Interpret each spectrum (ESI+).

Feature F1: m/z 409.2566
strong (>30%): 409.2568 [C21H38NaO6+ precursor]
medium (5-30%): 91.8868 107.0860 [C8H11+] 265.1411 [C13H22NaO4+] 286.1082 297.1686 [C14H26NaO5+] 309.1681 [C15H26NaO5+] 349.2353 [C19H34NaO4+ (C2H4O2 lost)] 351.2509 [C19H36NaO4+ (C2H2O2 lost)] 357.2431
weak (<5%): 105.0700 [C8H9+] 121.1016 [C9H13+] 159.1170 [C12H15+] 163.0763 [C10H11O2+] 277.2165 [C18H29O2+] 295.2269 [C18H31O3+] 313.2383 [C18H33O4+ (C3H5NaO2 lost)] 391.2458 [C21H36NaO5+ (H2O lost)]
ID: Tentative composition C21H38NaO6+. A better scan would help confirm this. Estimated probability 0.76. tR 4.0 min.

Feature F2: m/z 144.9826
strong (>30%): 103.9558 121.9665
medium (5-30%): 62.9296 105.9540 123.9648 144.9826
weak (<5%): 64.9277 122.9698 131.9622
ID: Likely inorganic or metal-containing ion. Estimated probability 0.80. tR 4.5 min.

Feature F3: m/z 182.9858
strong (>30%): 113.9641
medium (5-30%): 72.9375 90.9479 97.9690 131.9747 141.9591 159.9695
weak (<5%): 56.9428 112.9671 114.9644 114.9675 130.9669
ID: Likely inorganic or metal-containing ion. Estimated probability 0.80. tR 4.0 min.

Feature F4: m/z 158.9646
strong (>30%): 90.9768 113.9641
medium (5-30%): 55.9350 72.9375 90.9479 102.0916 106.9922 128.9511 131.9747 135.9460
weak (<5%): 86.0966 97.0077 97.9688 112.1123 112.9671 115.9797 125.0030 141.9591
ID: Likely inorganic or metal-containing ion. A better scan would help confirm this. Estimated probability 0.78. tR 4.5 min.

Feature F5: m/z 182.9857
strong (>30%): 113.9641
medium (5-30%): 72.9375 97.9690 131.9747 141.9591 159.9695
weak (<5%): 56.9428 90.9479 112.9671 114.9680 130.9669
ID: Likely inorganic or metal-containing ion. Estimated probability 0.80. tR 4.4 min.

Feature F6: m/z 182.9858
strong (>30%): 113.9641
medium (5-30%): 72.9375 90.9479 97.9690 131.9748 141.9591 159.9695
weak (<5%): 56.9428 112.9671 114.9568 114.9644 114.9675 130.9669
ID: Likely inorganic or metal-containing ion. Estimated probability 0.80. tR 4.6 min.

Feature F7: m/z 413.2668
strong (>30%): 413.2668 [C24H38NaO4+ precursor]
medium (5-30%): 64.9779 98.9843 119.0860 [C9H11+] 155.0106 162.1126
weak (<5%): 81.0701 [C6H9+] 90.9767 95.0856 [C7H11+] 97.1016 [C7H13+] 107.0860 [C8H11+] 109.1015 [C8H13+] 123.1172 [C9H15+] 133.1016 [C10H13+] 178.0917 241.2443 253.1961 [C19H25+] 367.1526
ID: Tentative composition C24H38NaO4+. Estimated probability 0.83. tR 4.5 min.

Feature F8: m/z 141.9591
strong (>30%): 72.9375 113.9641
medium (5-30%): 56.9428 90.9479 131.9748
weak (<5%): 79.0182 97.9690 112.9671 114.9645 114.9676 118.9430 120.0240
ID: Likely inorganic or metal-containing ion. Estimated probability 0.80. tR 4.2 min.

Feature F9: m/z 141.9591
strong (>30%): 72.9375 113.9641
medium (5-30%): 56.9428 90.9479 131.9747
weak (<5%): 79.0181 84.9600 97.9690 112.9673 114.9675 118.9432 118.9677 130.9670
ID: Likely inorganic or metal-containing ion. Estimated probability 0.80. tR 4.8 min.

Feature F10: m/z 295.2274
strong (>30%): 90.9768 95.0857 [C7H11+] 158.9644 277.2166 [C18H29O2+ (H2O lost)] 295.2274 [C18H31O3+ precursor]
medium (5-30%): 67.0547 [C5H7+] 71.0860 [C5H11+] 81.0702 [C6H9+] 93.0701 [C7H9+] 99.0806 [C6H11O+] 109.1015 [C8H13+] 119.0861 [C9H11+] 121.1016 [C9H13+] 123.1172 [C9H15+] 137.1331 [C10H17+] 151.1122 [C10H15O+] 226.9520 278.2204
ID: C18H31O3+; most likely C18H30O3 as [M+H]+. No structure assigned. Estimated probability 0.82. tR 4.1 min.

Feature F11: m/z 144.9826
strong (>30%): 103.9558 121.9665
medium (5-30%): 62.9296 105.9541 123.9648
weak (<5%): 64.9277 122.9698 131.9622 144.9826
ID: Likely inorganic or metal-containing ion. Estimated probability 0.80. tR 4.3 min.

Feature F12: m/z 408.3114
strong (>30%): 309.2582 [C23H33+ (CH9NO4 lost)] 327.2688 [C23H35O+ (CH7NO3 lost)] 337.2531 [C24H33O+ (H9NO3 lost)] 355.2637 [C24H35O2+ (2 H2O + NH3 lost)] 373.2743 [C24H37O3+ (H2O + NH3 lost)] 374.2776
medium (5-30%): 145.1016 [C11H13+] 147.1173 [C11H15+] 149.1329 [C11H17+] 161.1327 [C12H17+] 201.1646 [C15H21+] 215.1798 [C16H23+] 310.2612 319.2422 [C24H31+ (H11NO4 lost)] 328.2720 338.2566 356.2671 391.2852 [C24H39O4+ (NH3 lost)]
ID: Tentatively 12-Ketolithocholic acid, CC(CCC(=O)O)C1CCC2C3CCC4CC(O)CCC4(C)C3CC(=O)C12C (C24H38O4, [M+NH4]+). Class: Steroids and steroid derivatives. Estimated probability 0.57. tR 4.5 min.
Chance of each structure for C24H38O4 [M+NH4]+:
12-Ketolithocholic acid, CC(CCC(=O)O)C1CCC2C3CCC4CC(O)CCC4(C)C3CC(=O)C12C, p=0.57
7beta-Hydroxy-12-oxo-5beta-cholan-24-oic Acid, CC(CCC(=O)O)C1CCC2C3C(O)CC4CCCCC4(C)C3CC(=O)C12C, p=0.07
3a,7k-chenodeoxy-cholic-acid, CC(CCC(=O)O)C1CCC2C3C(=O)CC4CC(O)CCC4(C)C3CCC12C, p=0.06
other, p=0.30

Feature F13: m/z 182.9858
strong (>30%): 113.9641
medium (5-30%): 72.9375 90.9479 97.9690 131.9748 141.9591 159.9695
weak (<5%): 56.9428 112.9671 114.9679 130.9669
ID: Likely inorganic or metal-containing ion. Estimated probability 0.80. tR 4.8 min.

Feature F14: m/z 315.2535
strong (>30%): 67.0547 [C5H7+] 71.0860 [C5H11+] 81.0702 [C6H9+] 87.0443 [C4H7O2+] 93.0701 [C7H9+] 95.0857 [C7H11+] 109.1015 [C8H13+] 113.0601 [C6H9O2+] 133.1016 [C10H13+] 147.1173 [C11H15+] 149.1328 [C11H17+] 243.2108 [C18H27+ (H8O4 lost)] 256.2640 279.2325 [C18H31O2+ (2 H2O lost)]
medium (5-30%): 95.0492 [C6H7O+] 109.0653 [C7H9O+] 159.1167 [C12H15+] 173.1331 [C13H17+]
ID: C18H35O4+; most likely C18H34O4 as [M+H]+. No structure assigned. Class: Fatty Acyls. Estimated probability 0.90. tR 4.8 min.

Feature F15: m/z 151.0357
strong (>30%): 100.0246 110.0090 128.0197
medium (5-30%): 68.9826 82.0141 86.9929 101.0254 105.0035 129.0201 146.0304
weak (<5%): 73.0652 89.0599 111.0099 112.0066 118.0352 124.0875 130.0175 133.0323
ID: Probably not a sample metabolite as such: magnesium adduct ion, MgC5H7N2O2+. Estimated probability 0.79. tR 4.2 min.

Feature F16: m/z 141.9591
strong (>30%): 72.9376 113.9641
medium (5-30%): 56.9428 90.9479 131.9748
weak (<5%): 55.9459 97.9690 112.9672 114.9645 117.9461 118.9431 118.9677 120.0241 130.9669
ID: Likely inorganic or metal-containing ion. Estimated probability 0.80. tR 4.6 min.

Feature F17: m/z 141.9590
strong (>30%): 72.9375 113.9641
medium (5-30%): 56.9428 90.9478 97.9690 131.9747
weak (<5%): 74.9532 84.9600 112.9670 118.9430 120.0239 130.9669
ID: Likely inorganic or metal-containing ion. Estimated probability 0.80. tR 4.0 min.

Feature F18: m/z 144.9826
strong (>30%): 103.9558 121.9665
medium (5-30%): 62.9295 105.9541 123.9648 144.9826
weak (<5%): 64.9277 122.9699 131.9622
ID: Likely inorganic or metal-containing ion. Estimated probability 0.80. tR 4.7 min.

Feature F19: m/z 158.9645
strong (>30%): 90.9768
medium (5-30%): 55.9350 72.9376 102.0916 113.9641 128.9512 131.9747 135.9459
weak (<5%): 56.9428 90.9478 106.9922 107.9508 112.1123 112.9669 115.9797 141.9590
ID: Likely inorganic or metal-containing ion. Estimated probability 0.80. tR 4.7 min.

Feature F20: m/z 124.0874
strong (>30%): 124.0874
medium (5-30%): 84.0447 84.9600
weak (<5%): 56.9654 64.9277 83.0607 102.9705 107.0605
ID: Tentative composition C6H10N3+. tR 4.6 min.

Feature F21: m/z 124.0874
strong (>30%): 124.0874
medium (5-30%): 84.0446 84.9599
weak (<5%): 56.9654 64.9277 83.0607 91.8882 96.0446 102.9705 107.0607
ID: Tentative composition C6H10N3+. The call may need more than this one scan. tR 4.3 min.

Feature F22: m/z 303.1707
strong (>30%): 180.1024 [C10H14NO2+]
medium (5-30%): 90.9768 124.0761 [C7H10NO+] 149.0965 [C10H13O+] 181.1058
weak (<5%): 81.0702 95.0857 109.1015 121.1016 135.1173 138.0920 175.0394 303.1712 [C17H23N2O3+ precursor]
ID: Tentative composition C17H23N2O3+. Estimated probability 0.53. tR 4.2 min.

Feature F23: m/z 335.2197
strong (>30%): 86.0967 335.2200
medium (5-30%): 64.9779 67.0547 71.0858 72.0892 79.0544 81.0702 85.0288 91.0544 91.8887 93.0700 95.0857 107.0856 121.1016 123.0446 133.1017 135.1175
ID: Small ions: 135.1175 C10H15+, 133.1017 C10H13+, 123.0446 C7H7O2+, 121.1016 C9H13+, 107.0856 C8H11+, 95.0857 C7H11+, 93.0700 C7H9+, 91.0544 C7H7+, 86.0967 C5H12N+, 85.0288 C4H5O2+, 81.0702 C6H9+, 79.0544 C6H7+, 71.0858 C5H11+, 67.0547 C5H7+. Often a marker: 91.0544 (benzyl or tropylium), 86.0967 (leucine or isoleucine immonium); isomers are possible. Formula: undetermined. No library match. tR 4.7 min.

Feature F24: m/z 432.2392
strong (>30%): 119.0859 [C9H11+] 135.0809 [C9H11O+]
medium (5-30%): 67.0547 [C5H7+] 81.0702 [C6H9+] 93.0700 [C7H9+] 95.0857 [C7H11+] 99.0807 [C6H11O+] 107.0858 [C8H11+] 120.0893 121.1015 [C9H13+] 136.0847 145.1017 [C11H13+] 149.1329 [C11H17+] 159.1173 [C12H15+] 331.2246
weak (<5%): 69.0340 [C4H5O+] 135.1176 [C10H15+] 149.0969 [C10H13O+]
ID: Tentative composition C24H34NO6+. Estimated probability 0.86. tR 4.7 min.

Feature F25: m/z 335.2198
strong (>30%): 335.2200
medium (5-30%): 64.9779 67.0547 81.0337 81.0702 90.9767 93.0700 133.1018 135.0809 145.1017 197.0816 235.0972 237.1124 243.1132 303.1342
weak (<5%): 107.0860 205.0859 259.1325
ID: Composition C18H32NaO4+; not identified further. A better scan would help confirm this. tR 4.5 min.

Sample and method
Mass spectrometer: maXis II
Study design: A demonstration dataset of food samples (meats, citrus, legumes, lettuces) plus NIST reference samples, analysed by LC-MS for foodomics. The runs cover different foods and no treatment design.
This injection: run type: standard
Dataset: Foodomics - Workshop Dataset
MassIVE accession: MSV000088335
